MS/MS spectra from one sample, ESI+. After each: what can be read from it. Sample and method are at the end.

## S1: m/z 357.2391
strong (>30%): 84.081 [C5H10N+] 130.087 [C6H12NO2+]
medium (5-30%): 62.060 [C2H8NO+] 85.084 90.977 91.890 129.103 [C6H13N2O+] 147.113 [C6H15N2O2+] 198.149 [C11H20NO2+ (C7H13NO3 lost)] 216.160 [C11H22NO3+ (C7H11NO2 lost)] 220.934 234.113 293.224 [C17H29N2O2+ (CH2O2 + H2O lost)] 320.259 321.217 [C18H29N2O3+ (2 H2O lost)] 338.270 339.228 [C18H31N2O4+ (H2O lost)] 357.238 [precursor]
weak (<5%): 73.107 81.070 85.065 131.086 [C10H11+] 265.129 277.080 288.922 294.206 294.226 340.423
Call: Ion C18H33N2O5+, likely [M+H]+ of C18H32N2O5; structure open. Class: Carboxylic acids and derivatives. (p = 0.89). tR 208 s.

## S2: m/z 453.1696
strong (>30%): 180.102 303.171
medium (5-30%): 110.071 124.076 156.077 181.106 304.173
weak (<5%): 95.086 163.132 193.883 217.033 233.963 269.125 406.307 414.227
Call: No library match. No formula scored well. Low-mass fragments fit 156.077 C6H10N3O2+, 124.076 C7H10NO+, 110.071 C5H8N3+. Possible markers: 110.071 (histidine immonium). tR 208 s.

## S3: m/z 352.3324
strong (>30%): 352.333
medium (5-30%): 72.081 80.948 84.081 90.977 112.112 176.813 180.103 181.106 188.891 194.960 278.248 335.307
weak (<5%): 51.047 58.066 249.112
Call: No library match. Candidate ion formulas, none certain: C21H42N3O+, score 0.92. The first would be C21H41N3O as [M+H]+. If C21H42N3O+: peaks explained: 335.307 C21H39N2O+, 278.248 C18H32NO+, 112.112 C7H14N+, 84.081 C5H10N+, 72.081 C4H10N+, 58.066 C3H8N+. Mass differences fit NH3 to 335.307. tR 220 s.

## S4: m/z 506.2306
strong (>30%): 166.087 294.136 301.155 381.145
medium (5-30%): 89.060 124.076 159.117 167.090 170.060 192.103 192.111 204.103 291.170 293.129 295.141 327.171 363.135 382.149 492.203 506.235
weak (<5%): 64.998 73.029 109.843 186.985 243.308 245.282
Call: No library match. No formula scored well. Low-mass fragments fit 159.117 C12H15+, 124.076 C7H10NO+, 89.060 C4H9O2+. tR 223 s.

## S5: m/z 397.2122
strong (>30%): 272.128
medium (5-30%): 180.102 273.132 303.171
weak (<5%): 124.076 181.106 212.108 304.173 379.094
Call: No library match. Candidate ion formulas, none certain: C23H29N2O4+, score 0.44. tR 224 s.

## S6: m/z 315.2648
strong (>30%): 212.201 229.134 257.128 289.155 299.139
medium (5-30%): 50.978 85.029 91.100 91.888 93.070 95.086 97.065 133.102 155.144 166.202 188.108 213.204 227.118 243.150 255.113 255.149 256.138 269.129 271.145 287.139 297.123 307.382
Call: [M+H]+ of C17H34N2O3; best candidate, uncertain: 2-[3-(decanoylamino)propyl-dimethylazaniumyl]acetate, CCCCCCCCCC(=O)NCCC[N+](C)(C)CC(=O)[O-]. Much of the strong signal is not assigned to this ion. tR 224 s.

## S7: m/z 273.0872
strong (>30%): 255.077 [C14H11N2O3+ (H2O lost)] 273.087 [precursor]
medium (5-30%): 90.977 91.889 189.055 [C11H9O3+ (C3H4N2O lost)] 227.082 [C13H11N2O2+ (CH2O2 lost)] 256.080
weak (<5%): 69.070 81.070 [C6H9+ (C8H4N2O4 lost)] 86.097 95.086 108.976 123.044 [C7H7O2+ (C7H6N2O2 lost)] 133.919 135.081 157.081 161.059 [C10H9O2+ (C4H4N2O2 lost)] 172.048 199.086 [C12H11N2O+ (C2H2O3 lost)] 207.871 217.835 220.750 228.179
Call: Ion formula probably C14H13N2O4+. (p = 0.51). tR 227 s.

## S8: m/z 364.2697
strong (>30%): 275.201 [C18H27O2+ (H11NO4 lost)] 293.211 [C18H29O3+ (H9NO3 lost)] 311.222 [C18H31O4+ (2 H2O + NH3 lost)]
medium (5-30%): 67.055 [C5H7+] 80.045 81.070 [C6H9+] 83.086 [C6H11+] 93.070 [C7H9+] 95.086 [C7H11+] 98.889 99.044 [C5H7O2+] 107.054 107.086 [C8H11+] 109.101 [C8H13+] 115.031 121.101 [C9H13+] 129.909 145.101 [C11H13+] 149.096 [C10H13O+] 150.826 167.107 [C10H15O2+ (C8H23NO4 lost)] 174.173 213.127 276.205 294.216 312.225
Call: Ion formula probably C18H38NO6+. Another ion of the same compound would help confirm this. (p = 0.73). tR 227 s.

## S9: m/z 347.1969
strong (>30%): 287.175 [C17H23N2O2+ (C2H4O2 lost)] 347.197 [precursor]
medium (5-30%): 210.113 [C11H16NO3+ (C8H11NO lost)] 243.149 [C15H19N2O+ (C4H8O3 lost)] 269.165 [C17H21N2O+ (C2H6O3 lost)] 288.179 329.186 [C19H25N2O3+ (H2O lost)]
weak (<5%): 55.893 80.948 81.070 [C6H9+] 84.081 [C5H10N+] 86.097 [C5H12N+] 90.977 91.888 91.890 95.086 [C7H11+] 101.060 [C5H9O2+] 109.101 [C8H13+] 110.092 123.081 [C8H11O+] 164.852 184.892 189.082 192.103 [C11H14NO2+ (C8H13NO2 lost)] 248.819 275.201 [C18H27O2+ (CN2O2 lost)] 277.016 293.212 301.154 302.158 307.699 312.160 [C19H22NO3+ (H2O + NH3 lost)] 334.701
Call: Ion formula probably C19H27N2O4+. (p = 0.71). tR 229 s.

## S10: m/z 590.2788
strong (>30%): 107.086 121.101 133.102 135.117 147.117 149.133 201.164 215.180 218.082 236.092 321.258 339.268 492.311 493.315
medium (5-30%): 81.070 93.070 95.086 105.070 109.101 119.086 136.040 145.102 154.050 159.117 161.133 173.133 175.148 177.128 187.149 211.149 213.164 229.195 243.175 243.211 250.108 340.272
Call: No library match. Candidate ion formulas, none certain: C31H44NO8S+, score 0.74. If C31H44NO8S+: fragments: 492.311 C31H42NO4+, 339.268 C24H35O+, 321.258 C24H33+, 250.108 C13H16NO4+, 243.211 C18H27+, 243.175 C17H23O+, 236.092 C12H14NO4+, 229.195 C17H25+, 218.082 C12H12NO3+, 215.180 C16H23+, 213.164 C16H21+, 211.149 C16H19+, 201.164 C15H21+, 187.149 C14H19+, 177.128 C12H17O+, 175.148 C13H19+, 173.133 C13H17+, 161.133 C12H17+, 159.117 C12H15+, 154.050 C7H8NO3+, 149.133 C11H17+, 147.117 C11H15+, 145.102 C11H13+, 135.117 C10H15+, 133.102 C10H13+, 121.101 C9H13+, 119.086 C9H11+, 109.101 C8H13+, 107.086 C8H11+, 105.070 C8H9+, 95.086 C7H11+, 93.070 C7H9+, 81.070 C6H9+. tR 255 s.

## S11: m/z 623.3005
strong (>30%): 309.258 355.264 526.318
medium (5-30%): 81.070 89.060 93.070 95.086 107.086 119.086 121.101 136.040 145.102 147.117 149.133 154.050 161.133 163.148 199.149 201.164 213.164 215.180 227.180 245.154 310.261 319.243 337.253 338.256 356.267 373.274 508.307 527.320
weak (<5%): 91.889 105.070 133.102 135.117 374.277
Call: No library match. No formula scored well. Low-mass fragments fit 163.148 C12H19+, 161.133 C12H17+, 154.050 C7H8NO3+, 149.133 C11H17+, 147.117 C11H15+, 145.102 C11H13+, 121.101 C9H13+, 119.086 C9H11+, 107.086 C8H11+, 95.086 C7H11+, 93.070 C7H9+, 89.060 C4H9O2+, 81.070 C6H9+. tR 262 s.

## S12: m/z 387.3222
strong (>30%): 115.087 [C5H11N2O+]
medium (5-30%): 70.066 [C4H8N+] 89.060 91.889 116.071 [C5H10NO2+] 133.086 214.866 351.302 [C21H39N2O2+ (2 H2O lost)] 352.304 355.313 369.312 [C21H41N2O3+ (H2O lost)] 377.703
weak (<5%): 70.002 81.070 [C6H9+] 96.032 112.056 204.985 267.969 279.218
Call: [M+H]+ of C21H42N2O4; a weak lead is 3-hydroxyhexadecanoyl ornithine, CCCCCCCCCCCCCC(O)CC(=O)NC(CCCN)C(=O)O or something close to it. Class: Carboxylic acids and derivatives. (p = 0.53). tR 271 s.
Chance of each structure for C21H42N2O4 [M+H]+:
  3-hydroxyhexadecanoyl ornithine, CCCCCCCCCCCCCC(O)CC(=O)NC(CCCN)C(=O)O (0.53)
  other (0.47)

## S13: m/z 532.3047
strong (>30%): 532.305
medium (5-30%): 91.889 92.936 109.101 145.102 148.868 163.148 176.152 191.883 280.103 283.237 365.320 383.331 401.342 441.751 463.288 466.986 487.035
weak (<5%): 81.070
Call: Ion formula probably C31H43NNaO5+. Another ion of the same compound would help confirm this. tR 273 s.

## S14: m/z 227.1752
strong (>30%): 83.086 [C6H11+ (C6H12N2O2 lost)] 90.977 95.086 [C7H11+ (C5H12N2O2 lost)] 100.112 [C6H14N+ (C6H9NO2 lost)] 109.101 [C8H13+ (C4H10N2O2 lost)] 175.148 227.175 [precursor]
medium (5-30%): 55.055 [C4H7+ (C8H16N2O2 lost)] 67.055 [C5H7+ (C7H16N2O2 lost)] 69.070 [C5H9+ (C7H14N2O2 lost)] 81.070 [C6H9+ (C6H14N2O2 lost)] 85.065 [C5H9O+ (C7H14N2O lost)] 91.054 [C7H7+ (C5H16N2O2 lost)] 93.070 [C7H9+ (C5H14N2O2 lost)] 97.065 [C6H9O+ (C6H14N2O lost)] 97.101 [C7H13+ (C5H10N2O2 lost)] 101.116 107.086 [C8H11+ (C4H12N2O2 lost)] 119.086 [C9H11+ (C3H12N2O2 lost)] 121.102 [C9H13+ (C3H10N2O2 lost)] 123.081 [C8H11O+ (C4H12N2O lost)] 123.117 [C9H15+ (C3H8N2O2 lost)] 133.101 [C10H13+ (C2H10N2O2 lost)] 135.117 [C10H15+ (C2H8N2O2 lost)] 147.117 [C11H15+ (CH8N2O2 lost)] 149.133 [C11H17+ (CH6N2O2 lost)] 151.148 [C11H19+ (CH4N2O2 lost)] 180.175 184.100 193.159 209.165 [C12H21N2O+ (H2O lost)]
weak (<5%): 111.081 [C7H11O+ (C5H12N2O lost)] 119.975 149.097 [C10H13O+ (C2H10N2O lost)] 163.965 191.180
Call: Ion C12H23N2O2+, likely [M+H]+ of C12H22N2O2; structure open. (p = 0.83). tR 294 s.
Chance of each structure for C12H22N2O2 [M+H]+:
  1,8-diazacyclotetradecane-2,7-dione, O=C1CCCCC(=O)NCCCCCCN1 (0.20)
  other (0.80)

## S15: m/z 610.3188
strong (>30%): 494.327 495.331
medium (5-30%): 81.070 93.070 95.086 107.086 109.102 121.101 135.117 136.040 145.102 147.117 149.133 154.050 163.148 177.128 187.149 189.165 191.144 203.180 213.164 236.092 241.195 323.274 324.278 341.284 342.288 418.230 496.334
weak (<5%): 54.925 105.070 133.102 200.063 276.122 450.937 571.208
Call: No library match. No formula scored well. Low-mass fragments fit 163.148 C12H19+, 154.050 C7H8NO3+, 149.133 C11H17+, 147.117 C11H15+, 145.102 C11H13+, 135.117 C10H15+, 121.101 C9H13+, 109.102 C8H13+, 107.086 C8H11+, 95.086 C7H11+, 93.070 C7H9+, 81.070 C6H9+. tR 303 s.

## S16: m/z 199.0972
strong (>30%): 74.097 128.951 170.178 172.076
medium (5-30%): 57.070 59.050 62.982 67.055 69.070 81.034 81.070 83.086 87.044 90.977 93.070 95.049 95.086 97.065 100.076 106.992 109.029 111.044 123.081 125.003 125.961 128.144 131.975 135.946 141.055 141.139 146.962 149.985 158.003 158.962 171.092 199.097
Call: Ion formula probably C10H15O4+. A better scan would help confirm this. Much of the strong signal is not assigned to this ion. tR 316 s.

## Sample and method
Species: Homo sapiens
MS platform: Q Exactive
Preparation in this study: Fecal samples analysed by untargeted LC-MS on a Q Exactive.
Clinical group: inflammatory bowel disease
Material: feces
Title: IBD Stool Samples Metabolomics
